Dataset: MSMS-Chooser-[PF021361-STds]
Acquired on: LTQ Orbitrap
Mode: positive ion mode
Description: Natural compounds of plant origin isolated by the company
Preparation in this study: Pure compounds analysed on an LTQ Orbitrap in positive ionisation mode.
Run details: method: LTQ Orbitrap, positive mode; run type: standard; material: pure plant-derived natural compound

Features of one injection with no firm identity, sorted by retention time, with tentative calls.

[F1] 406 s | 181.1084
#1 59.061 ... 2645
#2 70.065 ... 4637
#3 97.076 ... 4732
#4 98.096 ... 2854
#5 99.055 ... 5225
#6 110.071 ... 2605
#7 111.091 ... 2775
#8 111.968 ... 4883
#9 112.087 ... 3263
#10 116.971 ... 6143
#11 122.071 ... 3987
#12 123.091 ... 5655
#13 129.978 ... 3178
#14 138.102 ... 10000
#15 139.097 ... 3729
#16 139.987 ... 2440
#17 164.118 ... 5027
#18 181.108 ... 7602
Neutral losses: C2H2O to 139.097, HNCO to 138.102. C8H13N4O+; most likely C8H12N4O as [M+H]+. No structure assigned. Estimated probability 0.81.

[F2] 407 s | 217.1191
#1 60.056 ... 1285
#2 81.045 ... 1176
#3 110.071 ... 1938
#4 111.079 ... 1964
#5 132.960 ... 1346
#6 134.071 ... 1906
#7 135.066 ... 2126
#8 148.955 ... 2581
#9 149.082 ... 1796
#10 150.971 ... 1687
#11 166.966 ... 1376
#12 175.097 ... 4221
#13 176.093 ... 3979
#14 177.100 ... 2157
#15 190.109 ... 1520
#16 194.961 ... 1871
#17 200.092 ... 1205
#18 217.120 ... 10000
Neutral losses: NH3 to 200.092, HCN to 190.109. Tentative composition C10H13N6+. Estimated probability 0.67.

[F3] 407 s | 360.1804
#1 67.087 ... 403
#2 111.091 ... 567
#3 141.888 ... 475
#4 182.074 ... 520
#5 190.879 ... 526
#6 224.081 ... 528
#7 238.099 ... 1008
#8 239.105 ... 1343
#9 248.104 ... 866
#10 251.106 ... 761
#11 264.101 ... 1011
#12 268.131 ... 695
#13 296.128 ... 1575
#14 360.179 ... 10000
C20H26NO5+; most likely C20H25NO5 as [M+H]+. No structure assigned. This scan alone may not settle the call. Estimated probability 0.84.

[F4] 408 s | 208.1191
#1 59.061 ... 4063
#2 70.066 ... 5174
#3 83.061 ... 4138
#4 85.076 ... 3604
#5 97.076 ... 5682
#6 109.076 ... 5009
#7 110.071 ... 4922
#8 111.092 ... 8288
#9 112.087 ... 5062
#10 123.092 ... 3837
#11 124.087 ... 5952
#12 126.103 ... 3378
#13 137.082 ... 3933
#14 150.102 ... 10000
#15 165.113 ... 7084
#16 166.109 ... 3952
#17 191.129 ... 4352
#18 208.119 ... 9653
Neutral losses: C2H2O to 166.109, HNCO to 165.113. Tentative composition C9H14N5O+. Estimated probability 0.61.

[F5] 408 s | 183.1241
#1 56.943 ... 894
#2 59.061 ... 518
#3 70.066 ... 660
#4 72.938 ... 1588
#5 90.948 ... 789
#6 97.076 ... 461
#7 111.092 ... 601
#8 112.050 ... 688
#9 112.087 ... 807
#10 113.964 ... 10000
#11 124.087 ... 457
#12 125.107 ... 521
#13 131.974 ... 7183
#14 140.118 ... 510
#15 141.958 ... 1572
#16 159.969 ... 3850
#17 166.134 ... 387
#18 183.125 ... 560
C8H15N4O+; most likely C8H14N4O as [M+H]+. No structure assigned. Much of the strong signal is not assigned to this ion.

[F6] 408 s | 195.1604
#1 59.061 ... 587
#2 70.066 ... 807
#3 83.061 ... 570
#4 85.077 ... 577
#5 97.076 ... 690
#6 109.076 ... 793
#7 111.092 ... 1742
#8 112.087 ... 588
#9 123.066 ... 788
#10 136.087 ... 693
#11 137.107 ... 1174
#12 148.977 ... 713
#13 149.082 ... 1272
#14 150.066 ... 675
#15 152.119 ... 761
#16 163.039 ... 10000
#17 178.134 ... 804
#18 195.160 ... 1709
Tentative composition C10H19N4+. Much of the strong signal is not assigned to this ion.

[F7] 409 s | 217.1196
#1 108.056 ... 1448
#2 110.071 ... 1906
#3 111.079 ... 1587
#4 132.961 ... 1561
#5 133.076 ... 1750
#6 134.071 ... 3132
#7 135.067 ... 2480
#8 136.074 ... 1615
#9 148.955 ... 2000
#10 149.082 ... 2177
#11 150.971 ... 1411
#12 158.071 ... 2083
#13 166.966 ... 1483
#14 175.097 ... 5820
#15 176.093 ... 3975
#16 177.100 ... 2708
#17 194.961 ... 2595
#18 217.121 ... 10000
Tentative composition C10H13N6+. Estimated probability 0.74.

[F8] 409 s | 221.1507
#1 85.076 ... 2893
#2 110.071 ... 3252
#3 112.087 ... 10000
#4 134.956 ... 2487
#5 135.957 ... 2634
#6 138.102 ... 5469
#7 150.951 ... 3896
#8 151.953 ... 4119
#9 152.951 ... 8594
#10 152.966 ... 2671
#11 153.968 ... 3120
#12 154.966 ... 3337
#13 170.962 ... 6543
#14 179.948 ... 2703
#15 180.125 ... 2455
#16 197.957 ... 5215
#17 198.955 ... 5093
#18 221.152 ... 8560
Tentative composition C10H17N6+. Much of the strong signal is not assigned to this ion.

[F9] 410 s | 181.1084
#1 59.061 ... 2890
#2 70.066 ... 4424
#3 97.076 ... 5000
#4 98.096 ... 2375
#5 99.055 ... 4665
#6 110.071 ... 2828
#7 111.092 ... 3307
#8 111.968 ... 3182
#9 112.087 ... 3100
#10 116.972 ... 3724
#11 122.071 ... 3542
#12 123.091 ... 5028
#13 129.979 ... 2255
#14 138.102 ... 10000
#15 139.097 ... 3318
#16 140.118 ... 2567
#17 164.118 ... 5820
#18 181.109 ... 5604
Neutral losses: C2H2O to 139.097, HNCO to 138.102. C8H13N4O+; most likely C8H12N4O as [M+H]+. No structure assigned. Estimated probability 0.83.

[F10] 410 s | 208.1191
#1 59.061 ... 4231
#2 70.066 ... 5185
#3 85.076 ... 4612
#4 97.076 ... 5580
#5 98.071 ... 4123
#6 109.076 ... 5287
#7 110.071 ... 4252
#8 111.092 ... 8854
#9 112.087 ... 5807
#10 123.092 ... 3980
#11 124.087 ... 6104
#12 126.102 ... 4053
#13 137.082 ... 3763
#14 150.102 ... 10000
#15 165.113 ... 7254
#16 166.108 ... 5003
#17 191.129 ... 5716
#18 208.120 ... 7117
Neutral losses: C2H2O to 166.108, HNCO to 165.113. Tentative composition C9H14N5O+. Estimated probability 0.61.

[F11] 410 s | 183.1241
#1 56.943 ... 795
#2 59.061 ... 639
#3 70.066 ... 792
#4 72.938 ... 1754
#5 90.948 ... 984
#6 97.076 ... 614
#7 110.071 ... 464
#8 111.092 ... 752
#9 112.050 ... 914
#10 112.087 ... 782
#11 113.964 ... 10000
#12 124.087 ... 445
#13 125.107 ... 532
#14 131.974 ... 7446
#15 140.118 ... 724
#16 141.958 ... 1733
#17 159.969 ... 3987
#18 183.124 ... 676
C8H15N4O+; most likely C8H14N4O as [M+H]+. No structure assigned. Much of the strong signal is not assigned to this ion.

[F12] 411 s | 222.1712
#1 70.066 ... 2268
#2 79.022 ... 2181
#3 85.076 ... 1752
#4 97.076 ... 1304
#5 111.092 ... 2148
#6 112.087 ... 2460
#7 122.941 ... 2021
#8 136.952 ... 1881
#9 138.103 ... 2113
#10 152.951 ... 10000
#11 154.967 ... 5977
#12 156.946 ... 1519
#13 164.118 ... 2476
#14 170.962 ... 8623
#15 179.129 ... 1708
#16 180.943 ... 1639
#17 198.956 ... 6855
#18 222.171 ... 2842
C11H20N5+; most likely C11H19N5 as [M+H]+. No structure assigned. Much of the strong signal is not assigned to this ion.

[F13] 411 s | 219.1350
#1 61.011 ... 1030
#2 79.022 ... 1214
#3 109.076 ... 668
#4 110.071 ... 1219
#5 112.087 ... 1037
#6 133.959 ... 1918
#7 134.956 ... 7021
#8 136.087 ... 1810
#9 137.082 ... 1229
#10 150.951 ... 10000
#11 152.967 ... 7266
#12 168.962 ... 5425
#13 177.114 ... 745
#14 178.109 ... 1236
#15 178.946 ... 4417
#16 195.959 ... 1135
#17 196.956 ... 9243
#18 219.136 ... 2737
Tentative composition C10H15N6+. This scan alone may not settle the call. Much of the strong signal is not assigned to this ion.

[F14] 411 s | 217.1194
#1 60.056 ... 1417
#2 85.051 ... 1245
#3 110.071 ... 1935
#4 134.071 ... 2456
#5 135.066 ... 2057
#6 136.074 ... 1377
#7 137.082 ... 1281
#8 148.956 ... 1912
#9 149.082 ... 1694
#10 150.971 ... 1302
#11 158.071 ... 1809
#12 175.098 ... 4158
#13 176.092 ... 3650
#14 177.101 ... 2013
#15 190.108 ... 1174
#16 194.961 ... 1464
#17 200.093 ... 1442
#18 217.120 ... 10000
Neutral losses: NH3 to 200.093, HCN to 190.108. Tentative composition C10H13N6+. Estimated probability 0.74.

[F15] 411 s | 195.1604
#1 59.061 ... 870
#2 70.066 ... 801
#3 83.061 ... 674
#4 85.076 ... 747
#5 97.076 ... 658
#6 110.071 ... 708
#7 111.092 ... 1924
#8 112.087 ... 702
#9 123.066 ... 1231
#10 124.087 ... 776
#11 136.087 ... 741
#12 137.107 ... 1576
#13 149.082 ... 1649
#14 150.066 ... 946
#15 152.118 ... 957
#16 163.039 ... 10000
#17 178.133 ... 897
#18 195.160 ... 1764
Tentative composition C10H19N4+. Much of the strong signal is not assigned to this ion.
